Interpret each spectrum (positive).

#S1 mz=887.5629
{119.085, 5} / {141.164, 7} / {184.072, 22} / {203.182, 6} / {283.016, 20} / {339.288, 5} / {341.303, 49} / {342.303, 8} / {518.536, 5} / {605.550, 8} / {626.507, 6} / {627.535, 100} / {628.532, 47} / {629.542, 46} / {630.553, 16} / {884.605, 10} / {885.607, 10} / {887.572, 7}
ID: A weak lead: PI 38:4, C47H83O13P, [M+H]+. Confidence 0.52. Elutes at 13.3 min.
Peak assignments: 119.085 = C9H11+; 141.164 = C10H21+; 283.016 = C15H8O4P+; 339.288 = C21H39O3+; 605.550 = C39H73O4+; 627.535 = C41H71O4+; 887.572 = C47H84O13P+ (precursor)

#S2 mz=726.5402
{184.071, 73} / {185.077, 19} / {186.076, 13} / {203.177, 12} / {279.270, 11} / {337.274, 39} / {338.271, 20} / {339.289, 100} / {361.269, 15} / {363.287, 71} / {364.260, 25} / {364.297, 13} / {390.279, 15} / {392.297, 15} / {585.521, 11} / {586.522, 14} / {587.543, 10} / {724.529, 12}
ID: Tentative composition C41H77NO7P+. Class: Glycerophospholipids. Confidence 0.79. Elutes at 13.4 min.
Peak assignments: 339.289 = C21H39O3+; 363.287 = C23H39O3+; 364.260 = C18H39NO4P+; 390.279 = C27H36NO+; 585.521 = C39H69O3+

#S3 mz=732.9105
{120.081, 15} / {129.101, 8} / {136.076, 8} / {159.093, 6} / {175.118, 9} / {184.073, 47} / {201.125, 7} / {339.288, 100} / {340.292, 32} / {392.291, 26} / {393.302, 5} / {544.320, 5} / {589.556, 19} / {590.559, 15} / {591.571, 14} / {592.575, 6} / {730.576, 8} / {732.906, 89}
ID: Fragments with one fitting formula: 136.076 C8H10NO+, 120.081 C8H10N+. No formula scored well. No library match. Elutes at 13.4 min.

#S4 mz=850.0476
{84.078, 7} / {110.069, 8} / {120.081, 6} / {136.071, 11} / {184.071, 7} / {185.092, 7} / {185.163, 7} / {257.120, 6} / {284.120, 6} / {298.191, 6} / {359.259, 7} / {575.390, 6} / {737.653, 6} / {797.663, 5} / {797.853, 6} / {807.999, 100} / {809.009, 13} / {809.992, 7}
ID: Losses from the precursor: C3H6 to 807.999. Fragments with one fitting formula: 120.081 C8H10N+. No formula scored well. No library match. Elutes at 13.7 min.

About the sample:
Organism: Homo sapiens
Acquired on: maXis
Material: sputum
Clinical group: cystic fibrosis
Extract: ethyl acetate and methanol
Method: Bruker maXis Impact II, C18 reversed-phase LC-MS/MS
Study: Longitudinal CF Sputum Samples
Keywords: Cystic Fibrosis
